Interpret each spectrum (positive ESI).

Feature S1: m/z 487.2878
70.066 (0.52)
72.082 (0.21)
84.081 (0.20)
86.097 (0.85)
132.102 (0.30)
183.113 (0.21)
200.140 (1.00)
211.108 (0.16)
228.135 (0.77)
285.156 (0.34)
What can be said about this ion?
Small ions: 86.097 C5H12N+, 84.081 C5H10N+, 72.082 C4H10N+, 70.066 C4H8N+. Commonly read as 86.097 (leucine or isoleucine immonium), 84.081 (lysine or pipecolate immonium), 70.066 (proline immonium), though other structures fit. Formula: undetermined. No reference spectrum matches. tR 547 s.

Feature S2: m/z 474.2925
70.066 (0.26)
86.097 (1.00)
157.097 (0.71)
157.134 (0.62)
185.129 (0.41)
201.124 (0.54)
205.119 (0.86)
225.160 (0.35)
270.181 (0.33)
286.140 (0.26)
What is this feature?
Ion C21H40N5O7+, likely [M+H]+ of C21H39N5O7; structure open. (p = 0.82). tR 547 s.

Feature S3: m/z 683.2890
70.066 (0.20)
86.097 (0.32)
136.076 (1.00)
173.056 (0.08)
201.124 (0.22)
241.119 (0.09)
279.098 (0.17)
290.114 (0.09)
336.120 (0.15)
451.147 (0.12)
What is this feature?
Tentative composition C29H43N6O13+. This ion alone may not settle the call. (p = 0.82). tR 547 s.

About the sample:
Source: Mus musculus
Mass spectrometer: Q-Exactive
Study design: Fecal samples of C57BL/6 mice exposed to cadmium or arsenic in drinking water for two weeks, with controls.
This injection: medium: drinking water; method: nanoLC Q-Exactive positive DDA; time: 2 weeks exposure; strain: C57BL/6; material: feces
Dataset: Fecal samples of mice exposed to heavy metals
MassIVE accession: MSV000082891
